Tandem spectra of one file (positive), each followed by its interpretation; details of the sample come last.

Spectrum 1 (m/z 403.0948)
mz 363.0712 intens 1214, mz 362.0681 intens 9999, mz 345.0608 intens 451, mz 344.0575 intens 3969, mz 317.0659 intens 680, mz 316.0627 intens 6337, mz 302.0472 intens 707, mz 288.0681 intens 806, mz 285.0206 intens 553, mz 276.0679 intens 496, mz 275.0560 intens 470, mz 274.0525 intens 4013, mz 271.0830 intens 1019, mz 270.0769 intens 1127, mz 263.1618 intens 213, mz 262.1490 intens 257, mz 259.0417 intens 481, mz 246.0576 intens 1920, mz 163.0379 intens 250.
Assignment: Reads as iron adduct ion (FeC18H23N2O5+). Confidence 0.60. Retention time: 262 s.

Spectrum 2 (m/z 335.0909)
mz 335.0906 intens 9999 (C20H15O5+ (precursor)), mz 318.0831 intens 599, mz 317.1747 intens 333, mz 317.0800 intens 4765 (C20H13O4+ (H2O lost)), mz 307.0964 intens 1380 (C19H15O4+ (CO lost)), mz 306.0756 intens 435, mz 293.0808 intens 782 (C18H13O4+ (C2H2O lost)), mz 293.0566 intens 591, mz 292.0676 intens 341, mz 291.0645 intens 3242 (C18H11O4+ (C2H4O lost)), mz 289.0823 intens 1406, mz 288.0518 intens 547, mz 275.0700 intens 1985 (C18H11O3+ (C2H4O2 lost)), mz 274.0970 intens 1764, mz 273.0968 intens 433, mz 272.0914 intens 1050, mz 270.0836 intens 420, mz 270.0420 intens 449, mz 267.1371 intens 330, mz 265.0854 intens 2680 (C17H13O3+ (C3H2O2 lost)), mz 247.0748 intens 1117 (C17H11O2+ (C3H4O3 lost)), mz 231.0648 intens 345 (C13H11O4+), mz 223.0751 intens 368 (C15H11O2+), mz 179.1063 intens 301, mz 163.1114 intens 373, mz 161.0957 intens 449, mz 123.0439 intens 393 (C7H7O2+), mz 95.0489 intens 320 (C6H7O+).
Assignment: Ion C20H15O5+, likely [M+H]+ of C20H14O5; structure open. Confidence 0.83. Retention time: 260 s.

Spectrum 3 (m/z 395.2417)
mz 395.2425 intens 9999 (C22H35O6+ (precursor)), mz 377.2335 intens 4825, mz 377.0955 intens 7886, mz 359.2227 intens 4491, mz 349.0366 intens 8451, mz 327.1946 intens 4317 (C21H27O3+ (CH8O3 lost)), mz 305.0107 intens 6270, mz 274.0462 intens 4732, mz 205.1582 intens 4110 (C14H21O+), mz 201.1631 intens 3808 (C15H21+), mz 189.1635 intens 3459 (C14H21+), mz 187.1477 intens 7803 (C14H19+), mz 159.1164 intens 4363 (C12H15+), mz 153.0544 intens 3565 (C8H9O3+), mz 149.1322 intens 3874 (C11H17+), mz 147.1165 intens 4277 (C11H15+), mz 145.1009 intens 7365 (C11H13+), mz 135.1166 intens 3508 (C10H15+), mz 133.1010 intens 4840 (C10H13+), mz 123.0438 intens 4226 (C7H7O2+), mz 121.1009 intens 6707, mz 119.0853 intens 4567 (C9H11+), mz 109.1010 intens 6899 (C8H13+), mz 107.0853 intens 6191 (C8H11+), mz 95.0854 intens 4565 (C7H11+), mz 93.0697 intens 4602 (C7H9+), mz 85.0283 intens 4199 (C4H5O2+), mz 81.0697 intens 5071 (C6H9+).
Assignment: Ion C22H35O6+, likely [M+H]+ of C22H34O6; structure open. Class: Prenol lipids. Confidence 0.87. Retention time: 264 s.
Structure candidates for C22H34O6 [M+H]+, most likely first: Guignardone W, COC1CC(O)C2=C(CC3C(C(C)=CCC(O)C(C)(C)O)CCC3(C)O2)C1=O: 0.14; other: 0.86

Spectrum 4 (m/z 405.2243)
mz 405.2242 intens 9999 (C21H34NaO6+ (precursor)), mz 388.2169 intens 146, mz 388.0832 intens 134, mz 387.2146 intens 1012 (C21H32NaO5+ (H2O lost)), mz 387.1748 intens 302, mz 369.2039 intens 105, mz 360.2228 intens 115, mz 359.2187 intens 808 (C20H32NaO4+ (CH2O2 lost)), mz 341.2084 intens 103 (C20H30NaO3+ (CH2O2 + H2O lost)), mz 327.1945 intens 202 (C21H27O3+ (H7NaO3 lost)), mz 309.1834 intens 128 (C21H25O2+ (H9NaO4 lost)), mz 299.0907 intens 147, mz 264.1647 intens 484, mz 263.1611 intens 240 (C14H24NaO3+), mz 247.1665 intens 576 (C14H24NaO2+), mz 229.1565 intens 115 (C14H22NaO+), mz 187.1478 intens 126 (C14H19+), mz 163.0362 intens 117 (C7H8NaO3+), mz 147.1165 intens 105 (C11H15+), mz 145.1009 intens 209 (C11H13+), mz 140.0704 intens 142, mz 133.1010 intens 105 (C10H13+), mz 119.0853 intens 110 (C9H11+), mz 109.1011 intens 145 (C8H13+), mz 107.0854 intens 208 (C8H11+), mz 95.0854 intens 138 (C7H11+), mz 93.0696 intens 103 (C7H9+), mz 81.0697 intens 198 (C6H9+).
Assignment: Tentative composition C21H34NaO6+. Confidence 0.84. Retention time: 252 s.

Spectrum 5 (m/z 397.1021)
mz 397.0983 intens 288 (C20H17N2O7+ (precursor)), mz 380.0960 intens 282, mz 379.0911 intens 1900 (C20H15N2O6+ (H2O lost)), mz 371.0946 intens 635, mz 370.0911 intens 5024 (C19H16NO7+ (HCN lost)), mz 366.0941 intens 351, mz 352.0803 intens 1512 (C19H14NO6+ (CH3NO lost)), mz 351.0362 intens 206, mz 350.0395 intens 222, mz 335.0733 intens 1220, mz 334.0701 intens 9999 (C19H12NO5+ (CH5NO2 lost)), mz 324.0855 intens 940 (C18H14NO5+ (C2H3NO2 lost)), mz 309.0945 intens 716, mz 308.0910 intens 5786 (C18H14NO4+ (C2H3NO3 lost)), mz 307.0787 intens 268, mz 306.0753 intens 2180 (C18H12NO4+ (C2H5NO3 lost)), mz 281.1000 intens 200, mz 280.0961 intens 1924 (C17H14NO3+), mz 153.0544 intens 236, mz 145.1010 intens 261, mz 133.1009 intens 200, mz 123.0438 intens 264, mz 121.1009 intens 311, mz 109.1010 intens 348, mz 107.0853 intens 267, mz 95.0853 intens 303, mz 81.0698 intens 320.
Assignment: Ion C20H17N2O7+, likely [M+H]+ of C20H16N2O7; structure open. Confidence 0.77. Retention time: 258 s.

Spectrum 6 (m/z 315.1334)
mz 315.1320 intens 422 (C17H19N2O4+ (precursor)), mz 298.1263 intens 532, mz 297.1223 intens 5024 (C17H17N2O3+ (H2O lost)), mz 297.0839 intens 596, mz 287.0926 intens 680, mz 274.0948 intens 284, mz 274.0699 intens 203, mz 273.0918 intens 3820, mz 272.0913 intens 9999 (C15H14NO4+ (C2H5N lost)), mz 269.1268 intens 832, mz 269.0807 intens 2029 (C16H13O4+ (CH6N2 lost)), mz 256.1158 intens 407, mz 255.1125 intens 4819 (C15H15N2O2+ (C2H4O2 lost)), mz 241.1350 intens 215, mz 240.0889 intens 335, mz 227.1177 intens 2108 (C14H15N2O+ (C3H4O3 lost)), mz 177.0882 intens 377, mz 175.1092 intens 398, mz 163.0362 intens 313, mz 95.0854 intens 214.
Assignment: Ion formula C17H19N2O4+; adduct and structure open. This scan alone may not settle the call. Confidence 0.95. Retention time: 254 s.

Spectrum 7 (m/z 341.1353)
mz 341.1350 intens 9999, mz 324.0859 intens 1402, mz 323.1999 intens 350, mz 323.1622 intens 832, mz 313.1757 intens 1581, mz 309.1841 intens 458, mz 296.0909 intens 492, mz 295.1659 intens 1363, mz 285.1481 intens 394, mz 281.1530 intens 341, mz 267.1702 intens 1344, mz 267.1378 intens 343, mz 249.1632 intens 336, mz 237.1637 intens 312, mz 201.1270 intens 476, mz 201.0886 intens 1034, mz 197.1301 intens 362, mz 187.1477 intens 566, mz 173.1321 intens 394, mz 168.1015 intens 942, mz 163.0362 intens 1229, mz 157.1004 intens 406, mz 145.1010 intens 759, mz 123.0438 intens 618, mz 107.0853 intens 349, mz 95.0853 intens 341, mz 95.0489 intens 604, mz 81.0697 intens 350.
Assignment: By mass alone: 173.1321 C13H17+, 157.1004 C12H13+, 145.1010 C11H13+, 123.0438 C7H7O2+, 107.0853 C8H11+, 95.0853 C7H11+, 95.0489 C6H7O+, 81.0697 C6H9+. No confident formula. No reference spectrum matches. Retention time: 260 s.

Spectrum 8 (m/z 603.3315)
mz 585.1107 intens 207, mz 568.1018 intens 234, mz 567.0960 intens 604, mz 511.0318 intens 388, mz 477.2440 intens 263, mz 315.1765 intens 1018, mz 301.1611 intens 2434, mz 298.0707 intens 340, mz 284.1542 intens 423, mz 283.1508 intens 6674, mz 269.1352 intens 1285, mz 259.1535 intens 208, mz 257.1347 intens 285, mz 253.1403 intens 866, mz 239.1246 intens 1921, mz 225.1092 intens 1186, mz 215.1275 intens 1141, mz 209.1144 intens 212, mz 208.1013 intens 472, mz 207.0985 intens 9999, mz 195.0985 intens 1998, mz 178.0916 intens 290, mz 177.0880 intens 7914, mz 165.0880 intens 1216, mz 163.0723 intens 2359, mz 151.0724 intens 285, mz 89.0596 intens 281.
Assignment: No confident formula. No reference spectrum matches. Retention time: 261 s.

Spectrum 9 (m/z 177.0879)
mz 177.0880 intens 9999 (C7H9N6+ (precursor)), mz 160.0749 intens 239, mz 159.1165 intens 104, mz 159.0800 intens 162, mz 150.0781 intens 193 (C6H8N5+ (HCN lost)), mz 149.0603 intens 149, mz 148.0615 intens 240 (C6H6N5+ (CH3N lost)), mz 136.0615 intens 196 (C5H6N5+ (C2H3N lost)), mz 135.0806 intens 103, mz 131.0853 intens 287, mz 123.0663 intens 350 (C5H7N4+ (C2H2N2 lost)), mz 121.1010 intens 99, mz 121.0644 intens 103, mz 121.0508 intens 100, mz 119.0489 intens 507, mz 117.0697 intens 174, mz 107.0854 intens 102, mz 96.0554 intens 1127 (C4H6N3+ (C3H3N3 lost)), mz 94.0398 intens 119 (C4H4N3+ (C3H5N3 lost)), mz 93.0696 intens 125, mz 91.0540 intens 192, mz 84.0555 intens 92 (C3H6N3+ (C4H3N3 lost)), mz 82.0398 intens 165 (C3H4N3+ (C4H5N3 lost)), mz 80.0240 intens 88 (C3H2N3+ (C4H7N3 lost)), mz 69.0447 intens 1592 (C3H5N2+), mz 58.0653 intens 194, mz 56.0496 intens 79 (C3H6N+), mz 55.0293 intens 139 (C2H3N2+).
Assignment: Tentative composition C7H9N6+. Confidence 0.81. Retention time: 262 s.

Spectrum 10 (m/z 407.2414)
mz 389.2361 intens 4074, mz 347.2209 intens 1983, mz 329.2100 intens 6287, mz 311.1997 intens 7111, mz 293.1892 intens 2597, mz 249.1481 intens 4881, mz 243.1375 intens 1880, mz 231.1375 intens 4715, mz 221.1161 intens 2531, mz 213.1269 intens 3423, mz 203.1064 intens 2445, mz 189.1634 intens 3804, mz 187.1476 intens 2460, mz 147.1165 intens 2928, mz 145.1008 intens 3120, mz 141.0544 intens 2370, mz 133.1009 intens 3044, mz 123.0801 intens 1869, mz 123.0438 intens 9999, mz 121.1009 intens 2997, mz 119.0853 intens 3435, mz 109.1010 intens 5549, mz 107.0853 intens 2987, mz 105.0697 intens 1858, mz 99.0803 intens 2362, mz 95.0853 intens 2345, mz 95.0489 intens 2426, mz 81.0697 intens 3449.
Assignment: Mass differences fit C2H4O2 to 347.2209. Ranked ion formulas (unconfirmed): C23H35O6+ (score 0.79, explains 95%). The first would be C23H34O6 as [M+H]+. Under C23H35O6+: fragments: 347.2209 C21H31O4+, 329.2100 C21H29O3+, 311.1997 C21H27O2+, 293.1892 C21H25O+, 249.1481 C15H21O3+, 243.1375 C16H19O2+, 231.1375 C15H19O2+, 221.1161 C13H17O3+, 213.1269 C15H17O+, 203.1064 C13H15O2+, 189.1634 C14H21+, 187.1476 C14H19+, 147.1165 C11H15+, 145.1008 C11H13+, 141.0544 C7H9O3+, 133.1009 C10H13+, 123.0801 C8H11O+, 123.0438 C7H7O2+, 119.0853 C9H11+, 109.1010 C8H13+, 107.0853 C8H11+, 105.0697 C8H9+, 99.0803 C6H11O+, 95.0853 C7H11+, 95.0489 C6H7O+, 81.0697 C6H9+. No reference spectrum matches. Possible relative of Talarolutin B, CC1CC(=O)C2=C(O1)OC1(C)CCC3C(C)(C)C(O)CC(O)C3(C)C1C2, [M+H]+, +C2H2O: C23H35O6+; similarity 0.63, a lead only. Retention time: 263 s.

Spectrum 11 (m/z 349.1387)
mz 332.1133 intens 470 (C17H18NO6+ (NH3 lost)), mz 332.0828 intens 362, mz 331.0807 intens 3408, mz 330.2124 intens 536, mz 314.1019 intens 1999 (C17H16NO5+ (H2O + NH3 lost)), mz 314.0719 intens 393, mz 313.0699 intens 4094, mz 303.0628 intens 451, mz 296.0909 intens 660 (C17H14NO4+ (2 H2O + NH3 lost)), mz 295.0594 intens 515, mz 289.0713 intens 425, mz 287.0910 intens 856 (C16H15O5+ (CH6N2O lost)), mz 285.0751 intens 2063 (C16H13O5+ (CH8N2O lost)), mz 273.0948 intens 1061, mz 272.0912 intens 9999 (C15H14NO4+ (C2H7NO2 lost)), mz 271.0593 intens 406 (C15H11O5+ (C2H10N2O lost)), mz 269.0804 intens 1598 (C16H13O4+ (CH8N2O2 lost)), mz 267.0645 intens 440 (C16H11O4+ (CH10N2O2 lost)), mz 261.0753 intens 405 (C14H13O5+ (C3H8N2O lost)), mz 257.0808 intens 422 (C15H13O4+ (C2H8N2O2 lost)), mz 243.0648 intens 423 (C14H11O4+), mz 241.0855 intens 1092 (C15H13O3+), mz 239.0698 intens 1590 (C15H11O3+), mz 217.0856 intens 356, mz 109.1009 intens 515 (C8H13+), mz 107.0853 intens 354, mz 95.0853 intens 495 (C7H11+), mz 81.0697 intens 586 (C6H9+).
Assignment: Tentative composition C17H21N2O6+. Confidence 0.68. Retention time: 260 s.

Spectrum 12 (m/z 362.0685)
mz 362.0683 intens 5820 (C17H16NO6S+ (precursor)), mz 345.0609 intens 1111, mz 344.1914 intens 329, mz 344.0575 intens 9999 (C17H14NO5S+ (H2O lost)), mz 343.1894 intens 961, mz 343.0744 intens 450, mz 327.1950 intens 247, mz 327.0503 intens 436, mz 326.0472 intens 3806 (C17H12NO4S+ (2 H2O lost)), mz 325.1790 intens 556, mz 303.0312 intens 724 (C15H11O5S+ (C2H5NO lost)), mz 298.0522 intens 1260 (C16H12NO3S+ (CH2O2 + H2O lost)), mz 297.1841 intens 253, mz 285.0209 intens 1689 (C15H9O4S+ (C2H7NO2 lost)), mz 272.0912 intens 875 (C15H14NO4+ (C2H2O2S lost)), mz 270.0575 intens 888 (C15H12NO2S+ (C2H4O4 lost)), mz 221.1524 intens 254, mz 203.1427 intens 304, mz 201.0908 intens 305, mz 187.1477 intens 282, mz 147.1164 intens 264, mz 145.1009 intens 359, mz 133.1010 intens 241, mz 123.0438 intens 682 (C7H7O2+), mz 119.0854 intens 342, mz 107.0853 intens 243, mz 95.0500 intens 307, mz 83.0499 intens 245.
Assignment: Ion C17H16NO6S+, likely [M+H]+ of C17H15NO6S; structure open. Confidence 0.83. Retention time: 258 s.

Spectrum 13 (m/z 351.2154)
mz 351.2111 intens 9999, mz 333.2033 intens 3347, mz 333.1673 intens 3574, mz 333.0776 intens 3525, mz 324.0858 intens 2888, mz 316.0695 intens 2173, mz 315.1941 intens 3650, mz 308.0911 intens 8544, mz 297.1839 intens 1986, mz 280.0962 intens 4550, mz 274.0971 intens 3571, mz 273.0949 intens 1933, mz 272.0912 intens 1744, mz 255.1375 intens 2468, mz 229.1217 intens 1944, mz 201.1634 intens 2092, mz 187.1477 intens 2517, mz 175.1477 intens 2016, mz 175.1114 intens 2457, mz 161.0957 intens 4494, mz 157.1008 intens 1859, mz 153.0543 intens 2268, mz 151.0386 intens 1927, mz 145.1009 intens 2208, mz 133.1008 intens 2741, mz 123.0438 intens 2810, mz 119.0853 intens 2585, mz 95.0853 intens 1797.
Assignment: Mass differences fit 2 H2O to 315.1941, 3 H2O to 297.1839. By mass alone: 157.1008 C12H13+, 153.0543 C8H9O3+, 145.1009 C11H13+, 133.1008 C10H13+, 123.0438 C7H7O2+, 119.0853 C9H11+, 95.0853 C7H11+. No confident formula. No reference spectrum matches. Retention time: 258 s.

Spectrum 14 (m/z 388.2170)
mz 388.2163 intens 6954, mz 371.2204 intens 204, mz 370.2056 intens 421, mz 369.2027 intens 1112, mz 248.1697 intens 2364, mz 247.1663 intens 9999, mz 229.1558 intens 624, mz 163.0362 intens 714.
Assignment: Ion C21H32NaO5+, likely [M+Na]+ of C21H32O5; structure open. What was isolated is the M+1 isotope of that ion. Confidence 0.91. Retention time: 252 s.

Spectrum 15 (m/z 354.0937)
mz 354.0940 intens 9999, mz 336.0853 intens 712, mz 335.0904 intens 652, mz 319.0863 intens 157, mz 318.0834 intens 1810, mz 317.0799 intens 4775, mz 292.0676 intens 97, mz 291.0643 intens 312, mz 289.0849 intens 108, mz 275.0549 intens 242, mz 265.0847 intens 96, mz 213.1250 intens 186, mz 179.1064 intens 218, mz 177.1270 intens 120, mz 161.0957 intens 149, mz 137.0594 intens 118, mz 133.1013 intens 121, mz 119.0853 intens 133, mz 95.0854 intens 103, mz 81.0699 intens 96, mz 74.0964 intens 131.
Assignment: Tentative composition C17H17NNaO6+. This scan alone may not settle the call. Retention time: 259 s.

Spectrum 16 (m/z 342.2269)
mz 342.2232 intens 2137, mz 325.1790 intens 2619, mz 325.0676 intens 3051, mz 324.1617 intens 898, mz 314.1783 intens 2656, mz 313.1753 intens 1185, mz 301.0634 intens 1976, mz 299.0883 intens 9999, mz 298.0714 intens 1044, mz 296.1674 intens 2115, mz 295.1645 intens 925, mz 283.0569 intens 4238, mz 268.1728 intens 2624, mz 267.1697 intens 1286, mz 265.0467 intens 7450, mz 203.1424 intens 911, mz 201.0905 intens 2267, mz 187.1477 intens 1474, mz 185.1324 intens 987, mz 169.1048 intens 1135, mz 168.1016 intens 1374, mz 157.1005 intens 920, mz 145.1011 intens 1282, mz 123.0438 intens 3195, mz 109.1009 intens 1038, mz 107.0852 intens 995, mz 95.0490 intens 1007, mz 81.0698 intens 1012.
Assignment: Tentative composition C18H32NO5+. This scan alone may not settle the call. Some main peaks are unassigned, so the spectrum may be mixed. Retention time: 256 s.

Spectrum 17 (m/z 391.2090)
mz 391.2097 intens 9999 (C22H31O6+ (precursor)), mz 374.0677 intens 242, mz 373.2009 intens 397 (C22H29O5+ (H2O lost)), mz 373.1613 intens 245, mz 372.2534 intens 189, mz 360.1491 intens 323, mz 359.1457 intens 2231, mz 356.0584 intens 174, mz 355.1889 intens 226 (C22H27O4+ (2 H2O lost)), mz 351.1927 intens 150, mz 345.2047 intens 153, mz 272.0912 intens 252, mz 201.1276 intens 142, mz 184.0966 intens 836, mz 167.0336 intens 691 (C8H7O4+), mz 153.0543 intens 217 (C8H9O3+), mz 150.0266 intens 204, mz 149.0231 intens 5209 (C8H5O3+), mz 145.1010 intens 185, mz 123.0441 intens 145, mz 121.1010 intens 147, mz 109.1008 intens 173, mz 107.0854 intens 168, mz 95.0854 intens 208, mz 95.0489 intens 138, mz 81.0697 intens 197, mz 71.0855 intens 865 (C5H11+), mz 57.0701 intens 570 (C4H9+).
Assignment: Ion C22H31O6+, likely [M+H]+ of C22H30O6; structure open. Confidence 0.75. Retention time: 257 s.

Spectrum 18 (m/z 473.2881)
mz 473.2889 intens 9999 (C28H41O6+ (precursor)), mz 455.2819 intens 5800, mz 437.2688 intens 7323 (C28H37O4+ (2 H2O lost)), mz 425.2682 intens 2317 (C27H37O4+ (CH4O2 lost)), mz 419.2578 intens 3127 (C28H35O3+ (3 H2O lost)), mz 407.2574 intens 2510 (C27H35O3+ (CH6O3 lost)), mz 281.1529 intens 3913 (C19H21O2+), mz 279.1370 intens 1688, mz 239.1426 intens 2064 (C17H19O+), mz 237.1273 intens 1827 (C17H17O+), mz 195.1375 intens 1896 (C12H19O2+), mz 173.0959 intens 1566 (C12H13O+), mz 139.1115 intens 1943 (C9H15O+), mz 135.1166 intens 2140 (C10H15+), mz 127.0752 intens 1874 (C7H11O2+), mz 123.1165 intens 2044 (C9H15+), mz 121.1010 intens 6386, mz 111.0802 intens 4267 (C7H11O+), mz 109.1010 intens 6298 (C8H13+), mz 107.0853 intens 3235 (C8H11+), mz 99.0802 intens 1716 (C6H11O+), mz 97.0646 intens 8256 (C6H9O+), mz 95.0853 intens 6562 (C7H11+), mz 93.0697 intens 3452 (C7H9+), mz 83.0853 intens 2927 (C6H11+), mz 81.0698 intens 2876 (C6H9+), mz 71.0491 intens 2259 (C4H7O+), mz 69.0698 intens 2119 (C5H9+).
Assignment: Tentative composition C28H41O6+. Confidence 0.77. Retention time: 258 s.

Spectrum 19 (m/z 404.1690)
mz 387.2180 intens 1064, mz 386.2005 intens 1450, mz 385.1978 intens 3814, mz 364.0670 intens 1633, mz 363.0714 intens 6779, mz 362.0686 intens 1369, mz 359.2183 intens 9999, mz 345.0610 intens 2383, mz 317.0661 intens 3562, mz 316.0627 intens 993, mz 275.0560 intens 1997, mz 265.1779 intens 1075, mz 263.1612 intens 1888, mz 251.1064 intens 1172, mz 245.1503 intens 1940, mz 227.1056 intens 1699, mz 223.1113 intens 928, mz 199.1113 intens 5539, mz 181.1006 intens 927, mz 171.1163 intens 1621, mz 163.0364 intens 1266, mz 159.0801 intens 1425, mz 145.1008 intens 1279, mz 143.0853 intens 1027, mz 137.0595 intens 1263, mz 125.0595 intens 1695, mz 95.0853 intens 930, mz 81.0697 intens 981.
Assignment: Reads as calcium adduct ion (CaC15H33O8Na+). Confidence 0.57. Retention time: 264 s.

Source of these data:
Species: Alternaria
Mass spectrometer: Q Exactive
Extract: ethyl acetate
Method: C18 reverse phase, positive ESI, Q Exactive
Time: 3 weeks
Material: fungal culture extract
Project: Chemical and Genetic Fungal Diversity
